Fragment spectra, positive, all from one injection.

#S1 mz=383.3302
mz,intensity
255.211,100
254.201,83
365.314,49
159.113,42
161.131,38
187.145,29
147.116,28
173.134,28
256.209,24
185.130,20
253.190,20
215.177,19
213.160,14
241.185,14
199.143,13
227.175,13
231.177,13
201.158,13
Composition C27H43O+; not identified further. This scan alone may not settle the call. Much of the strong signal is not assigned to this ion. Elutes at 7.0 min.

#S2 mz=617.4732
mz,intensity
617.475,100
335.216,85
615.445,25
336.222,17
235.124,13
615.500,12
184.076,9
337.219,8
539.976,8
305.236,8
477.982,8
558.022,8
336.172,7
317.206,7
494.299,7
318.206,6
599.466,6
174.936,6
Main product ions: 335.216 C18H32NaO4+, 317.206 C18H30NaO3+. Ion formula probably C36H66NaO6+. Elutes at 8.4 min.

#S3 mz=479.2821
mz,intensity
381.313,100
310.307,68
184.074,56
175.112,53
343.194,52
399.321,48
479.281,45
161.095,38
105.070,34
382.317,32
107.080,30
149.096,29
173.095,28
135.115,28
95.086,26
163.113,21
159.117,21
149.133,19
Low-mass fragments fit 149.096 C10H13O+, 135.115 C10H15+, 107.080 C3H11N2O2+. Elutes at 6.6 min.

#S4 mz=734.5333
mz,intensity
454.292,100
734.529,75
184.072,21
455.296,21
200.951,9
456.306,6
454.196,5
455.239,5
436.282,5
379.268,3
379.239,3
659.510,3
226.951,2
Tentatively CCCCCC=CCC=CCCCCCCCC(=O)OC1CCC2(C)C(CCC3C2CC(O)C2(C)C(C(C)CCC(=O)NCC(=O)O)CCC32)C1 or a related isomer (C44H73NO6, [M+Na]+). This scan alone may not settle the call. Elutes at 8.7 min.
Possible structures for C44H73NO6 [M+Na]+ (probability): CCCCCC=CCC=CCCCCCCCC(=O)OC1CCC2(C)C(CCC3C2CC(O)C2(C)C(C(C)CCC(=O)NCC(=O)O)CCC32)C1, p=0.56 | CCCCCC=CCC=CCCCCCCCC(=O)OC1CC2C(CCC3CC(O)CCC32C)C2CCC(C(C)CCC(=O)NCC(=O)O)C12C (in silico), p=0.03 | other, p=0.41

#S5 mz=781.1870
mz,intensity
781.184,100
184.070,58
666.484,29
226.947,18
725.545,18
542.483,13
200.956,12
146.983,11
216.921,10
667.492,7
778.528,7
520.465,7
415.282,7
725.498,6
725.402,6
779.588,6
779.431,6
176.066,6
Reads as siloxane background ion. This scan alone may not settle the call. Elutes at 9.0 min.

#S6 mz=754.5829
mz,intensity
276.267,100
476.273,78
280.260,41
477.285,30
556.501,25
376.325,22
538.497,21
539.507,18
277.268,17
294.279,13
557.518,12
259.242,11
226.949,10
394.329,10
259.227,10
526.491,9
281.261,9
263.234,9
Composition C43H80NO9+; not identified further. This scan alone may not settle the call. Elutes at 8.7 min.

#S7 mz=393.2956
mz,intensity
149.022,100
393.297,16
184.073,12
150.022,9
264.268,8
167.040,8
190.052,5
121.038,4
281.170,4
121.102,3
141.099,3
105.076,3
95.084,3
Ion formula probably C22H42NaO4+. This scan alone may not settle the call. Elutes at 8.2 min.

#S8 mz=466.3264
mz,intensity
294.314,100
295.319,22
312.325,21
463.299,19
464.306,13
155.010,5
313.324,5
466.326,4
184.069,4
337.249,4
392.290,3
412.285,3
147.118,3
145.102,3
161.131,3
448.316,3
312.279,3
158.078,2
Composition C23H49NO6P+; not identified further. This scan alone may not settle the call. Elutes at 6.6 min.

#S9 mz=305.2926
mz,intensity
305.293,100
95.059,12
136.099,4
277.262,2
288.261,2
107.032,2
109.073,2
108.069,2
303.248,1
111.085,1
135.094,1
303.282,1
Ion formula probably C20H37N2+. This scan alone may not settle the call. Elutes at 8.6 min.

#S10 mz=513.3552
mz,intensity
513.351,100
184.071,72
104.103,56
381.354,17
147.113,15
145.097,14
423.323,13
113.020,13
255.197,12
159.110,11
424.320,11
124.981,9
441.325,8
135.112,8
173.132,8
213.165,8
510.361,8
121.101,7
Low-mass fragments fit 173.132 C13H17+, 135.112 C5H15N2O2+, 121.101 C9H13+. Elutes at 6.8 min.

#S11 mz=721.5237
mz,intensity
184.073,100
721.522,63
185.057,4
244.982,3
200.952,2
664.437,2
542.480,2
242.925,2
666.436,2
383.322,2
Peaks explained: 185.057 C5H14O5P+, 184.073 C5H15NO4P+. Tentatively the lipid SM 36:6;O2 (C41H73N2O6P, [M+H]+). Elutes at 8.4 min.

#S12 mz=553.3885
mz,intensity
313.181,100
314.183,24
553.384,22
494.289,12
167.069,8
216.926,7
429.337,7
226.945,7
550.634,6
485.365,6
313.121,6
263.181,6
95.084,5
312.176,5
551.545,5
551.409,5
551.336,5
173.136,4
Fragment formulas: 485.365 C28H53O4S+, 429.337 C25H49O3S+, 313.181 C17H29O3S+, 263.181 C17H27S+, 167.069 C9H11O3+, 95.084 C7H11+. Ion formula probably C30H58NaO5S+. Elutes at 8.9 min.
Possible structures for C30H58O5S [M+Na]+ (probability): Didodecyl 3,3'-sulphinylbispropionate, CCCCCCCCCCCCOC(=O)CC[S+]([O-])CCC(=O)OCCCCCCCCCCCC, p=0.34 | other, p=0.66

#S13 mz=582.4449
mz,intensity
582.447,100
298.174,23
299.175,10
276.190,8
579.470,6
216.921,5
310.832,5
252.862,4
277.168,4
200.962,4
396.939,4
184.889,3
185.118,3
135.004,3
Ion formula probably C35H61NNaO4+. This scan alone may not settle the call. Elutes at 9.1 min.

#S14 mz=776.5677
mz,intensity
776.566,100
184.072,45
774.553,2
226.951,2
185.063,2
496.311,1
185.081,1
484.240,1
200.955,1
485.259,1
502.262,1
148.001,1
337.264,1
Ion formula probably C44H79N3O6P+. Another ion of the same compound would help confirm this. Elutes at 8.7 min.

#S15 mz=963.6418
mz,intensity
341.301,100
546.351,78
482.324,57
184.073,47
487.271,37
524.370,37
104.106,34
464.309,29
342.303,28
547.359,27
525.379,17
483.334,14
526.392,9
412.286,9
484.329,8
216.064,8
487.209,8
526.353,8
Fragment formulas: 464.309 C23H47NO6P+, 216.064 C12H10NO3+, 184.073 C5H15NO4P+, 104.106 C5H14NO+. Ion formula probably C46H97N2O14P2+. Elutes at 6.4 min.

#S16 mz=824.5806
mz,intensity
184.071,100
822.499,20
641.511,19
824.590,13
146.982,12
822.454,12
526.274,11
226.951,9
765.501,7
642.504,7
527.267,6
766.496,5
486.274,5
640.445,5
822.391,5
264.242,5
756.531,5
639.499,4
Probably PC 38:5;O, C46H82NO9P, as [M+H]+. This scan alone may not settle the call. Elutes at 8.6 min.

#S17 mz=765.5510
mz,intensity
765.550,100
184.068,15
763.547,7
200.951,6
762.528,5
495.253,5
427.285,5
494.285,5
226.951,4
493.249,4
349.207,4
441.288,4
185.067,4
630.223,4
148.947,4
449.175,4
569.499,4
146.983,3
Fragments: 441.288 C23H42N2O4P+, 185.067 C4H14N2O4P+. Ion formula probably C43H78N2O7P+. Elutes at 8.5 min.

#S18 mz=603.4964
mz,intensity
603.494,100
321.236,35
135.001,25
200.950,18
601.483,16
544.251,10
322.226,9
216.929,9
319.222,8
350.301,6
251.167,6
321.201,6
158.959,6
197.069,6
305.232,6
Ion formula probably C36H68NaO5+. This scan alone may not settle the call. Elutes at 9.1 min.

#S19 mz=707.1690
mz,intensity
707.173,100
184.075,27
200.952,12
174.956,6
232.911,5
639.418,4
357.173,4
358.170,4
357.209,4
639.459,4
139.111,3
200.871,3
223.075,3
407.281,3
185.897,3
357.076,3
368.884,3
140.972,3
Reads as siloxane background ion. This scan alone may not settle the call. Elutes at 8.6 min.

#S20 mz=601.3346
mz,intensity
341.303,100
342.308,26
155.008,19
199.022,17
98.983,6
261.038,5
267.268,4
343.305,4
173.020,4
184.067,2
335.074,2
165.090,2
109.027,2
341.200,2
Fragment formulas: 341.303 C21H41O3+, 267.268 C18H35O+, 261.038 C13H9O6+, 199.022 C8H7O6+, 98.983 H4O4P+. Probably LPI 18:0, C27H53O12P, as [M+H]+. Elutes at 6.7 min.

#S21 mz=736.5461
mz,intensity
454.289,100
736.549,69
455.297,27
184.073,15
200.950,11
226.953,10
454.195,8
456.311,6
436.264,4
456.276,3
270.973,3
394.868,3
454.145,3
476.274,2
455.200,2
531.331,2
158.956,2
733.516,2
Assigned ions: 454.289 C26H41NNaO4+, 184.073 C10H11NNaO+. C44H75NNaO6+; most likely C44H75NO6 as [M+Na]+. No structure assigned. Elutes at 9.0 min.
Possible structures for C44H75NO6 [M+Na]+ (probability): CCCCCCCCC=CCCCCCCCC(=O)OC1CCC2(C)C(CCC3C2CC(O)C2(C)C(C(C)CCC(=O)NCC(=O)O)CCC32)C1 (in silico), p=0.14 | CCCCCCCCC=CCCCCCCCC(=O)OC1CC2CC(O)CCC2(C)C2CCC3(C)C(C(C)CCC(=O)NCC(=O)O)CCC3C12 (in silico), p=0.04 | CCCCCCCCC=CCCCCCCCC(=O)OC1CC2C(CCC3CC(O)CCC32C)C2CCC(C(C)CCC(=O)NCC(=O)O)C12C (in silico), p=0.03 | other, p=0.79

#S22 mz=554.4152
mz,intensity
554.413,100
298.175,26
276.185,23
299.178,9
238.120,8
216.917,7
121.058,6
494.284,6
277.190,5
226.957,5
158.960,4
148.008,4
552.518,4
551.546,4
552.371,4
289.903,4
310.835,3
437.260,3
Composition C33H57NNaO4+; not identified further. This scan alone may not settle the call. Elutes at 8.7 min.

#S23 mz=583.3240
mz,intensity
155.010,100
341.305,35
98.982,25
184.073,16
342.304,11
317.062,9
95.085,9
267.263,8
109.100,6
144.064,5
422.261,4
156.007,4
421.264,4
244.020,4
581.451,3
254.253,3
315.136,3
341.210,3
Probably LPI 18:0, C27H53O12P, as [M+H-H2O]+. This scan alone may not settle the call. Elutes at 6.7 min.

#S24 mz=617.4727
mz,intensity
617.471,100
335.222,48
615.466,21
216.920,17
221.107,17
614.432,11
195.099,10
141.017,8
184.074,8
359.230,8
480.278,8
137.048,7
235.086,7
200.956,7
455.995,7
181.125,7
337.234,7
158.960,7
Peaks explained: 335.222 C20H31O4+, 195.099 C9H16NaO3+, 141.017 C6H5O4+. Ion formula probably C36H66NaO6+. Elutes at 8.5 min.

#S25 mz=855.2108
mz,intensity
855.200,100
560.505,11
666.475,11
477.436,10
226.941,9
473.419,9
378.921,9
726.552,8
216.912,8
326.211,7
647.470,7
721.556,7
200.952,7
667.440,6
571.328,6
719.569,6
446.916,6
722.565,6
Ion formula probably C42H40NaO18+. This scan alone may not settle the call. Elutes at 9.4 min.

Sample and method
Source given for the study: animalia
MS platform: maXis
Preparation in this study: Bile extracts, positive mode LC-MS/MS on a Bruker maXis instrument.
Material: bile
Method: positive mode LC-MS/MS, maXis
Dataset: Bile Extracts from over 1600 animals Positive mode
